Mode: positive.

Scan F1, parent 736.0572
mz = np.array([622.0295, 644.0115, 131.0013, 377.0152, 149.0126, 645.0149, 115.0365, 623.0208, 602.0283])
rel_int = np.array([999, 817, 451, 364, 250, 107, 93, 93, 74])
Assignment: Tentative formulas, best first: C20H28NNaO25P+, score 0.22. Observed at 1.9 min.

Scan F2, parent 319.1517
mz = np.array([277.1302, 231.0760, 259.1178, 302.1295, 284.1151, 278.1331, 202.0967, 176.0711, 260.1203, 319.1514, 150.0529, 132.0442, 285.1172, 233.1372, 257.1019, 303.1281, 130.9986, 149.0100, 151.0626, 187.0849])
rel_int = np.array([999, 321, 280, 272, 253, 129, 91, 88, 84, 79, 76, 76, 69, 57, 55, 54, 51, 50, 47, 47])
assignment = ["C13H17N4O3+ (loss of CH2N2)", "C12H11N2O3+ (loss of C2H8N4)", "C13H15N4O2+ (loss of CH4N2O)", "", "C14H14N5O2+ (loss of H2O + NH3)", "", "C11H12N3O+ (loss of C3H7N3O2)", "C10H10NO2+ (loss of C4H9N5O)", "", "C14H19N6O3+ precursor", "", "C8H6NO+ (loss of C6H13N5O2)", "", "", "C13H13N4O2+ (loss of CH6N2O)", "", "", "", "", ""]
Assignment: Ion formula probably C14H19N6O3+. Observed at 2.2 min.

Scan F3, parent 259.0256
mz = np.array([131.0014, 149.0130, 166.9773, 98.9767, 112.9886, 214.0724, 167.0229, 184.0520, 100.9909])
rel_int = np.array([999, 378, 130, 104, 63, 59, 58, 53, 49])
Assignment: Likely metal adduct ion. Observed at 3.2 min.

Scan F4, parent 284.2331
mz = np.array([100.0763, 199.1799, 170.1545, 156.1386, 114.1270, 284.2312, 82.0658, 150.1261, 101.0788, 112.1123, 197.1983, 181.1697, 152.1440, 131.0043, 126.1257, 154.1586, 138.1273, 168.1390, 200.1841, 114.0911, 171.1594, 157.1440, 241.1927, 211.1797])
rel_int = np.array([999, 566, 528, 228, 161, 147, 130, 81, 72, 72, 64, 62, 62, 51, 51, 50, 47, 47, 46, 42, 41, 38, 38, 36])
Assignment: Tentative formulas, best first: C15H30N3O2+, score 0.41. Observed at 3.3 min.

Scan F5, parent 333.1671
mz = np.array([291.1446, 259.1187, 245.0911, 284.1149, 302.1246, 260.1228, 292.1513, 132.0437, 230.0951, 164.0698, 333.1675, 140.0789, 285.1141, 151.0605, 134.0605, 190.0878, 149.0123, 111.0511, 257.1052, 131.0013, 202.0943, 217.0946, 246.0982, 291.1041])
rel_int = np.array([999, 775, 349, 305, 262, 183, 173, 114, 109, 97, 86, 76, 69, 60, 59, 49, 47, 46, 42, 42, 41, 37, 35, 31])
assignment = ["C14H19N4O3+ (loss of CH2N2)", "C13H15N4O2+ (loss of C2H6N2O)", "C13H13N2O3+ (loss of C2H8N4)", "C14H14N5O2+ (loss of CH7NO)", "C14H16N5O3+ (loss of CH5N)", "", "C14H20N4O3+•", "C8H6NO+", "", "C9H10NO2+ (loss of C6H11N5O)", "C15H21N6O3+ precursor", "", "", "C6H7N4O+ (loss of C9H14N2O2)", "C8H8NO+ (loss of C7H13N5O2)", "", "", "", "", "", "C6H12N5O3+ (loss of C9H9N)", "", "", ""]
Assignment: Likely formula C15H20N6O3 ([M+H]+, ion C15H21N6O3+). Observed at 3.6 min.

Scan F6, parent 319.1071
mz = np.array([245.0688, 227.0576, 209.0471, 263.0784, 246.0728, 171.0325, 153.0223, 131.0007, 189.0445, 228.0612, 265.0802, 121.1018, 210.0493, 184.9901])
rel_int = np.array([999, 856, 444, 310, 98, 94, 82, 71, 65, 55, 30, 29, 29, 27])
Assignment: Tentative formulas, best first: C11H19N4O5S+, score 0.16. Observed at 4.0 min.

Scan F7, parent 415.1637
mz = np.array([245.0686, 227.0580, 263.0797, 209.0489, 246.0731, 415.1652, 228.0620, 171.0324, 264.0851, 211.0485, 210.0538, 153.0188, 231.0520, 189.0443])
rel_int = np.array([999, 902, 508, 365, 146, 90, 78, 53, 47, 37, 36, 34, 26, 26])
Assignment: Tentative formulas, best first: C17H27N4O6S+, score 0.11. Observed at 4.0 min.

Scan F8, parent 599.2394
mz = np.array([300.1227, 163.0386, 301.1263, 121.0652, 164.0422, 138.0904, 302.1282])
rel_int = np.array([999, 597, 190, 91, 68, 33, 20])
assignment = ["C17H18NO4+", "C9H7O3+", "", "C8H9O+", "", "", ""]
Assignment: Tentatively n-trans-caffeoyltyramine, O=C(C=Cc1ccc(O)c(O)c1)NCCc1ccc(O)cc1 or a related isomer (C17H17NO4, [2M+H]+). This ion alone may not settle the call. Observed at 4.0 min.

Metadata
Source given for the study: food metagenome
Acquired on: maXis
Setting: solid material, frozen
Food category: food_source_plant
Material: Nutritional_drink_mix_or_meal_replacement_powder_NFS
Method: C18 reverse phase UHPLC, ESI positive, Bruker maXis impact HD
Extract: ethanol-water (19:1)
Study: GFOP - Food - Beverage - Data set 1
Tags: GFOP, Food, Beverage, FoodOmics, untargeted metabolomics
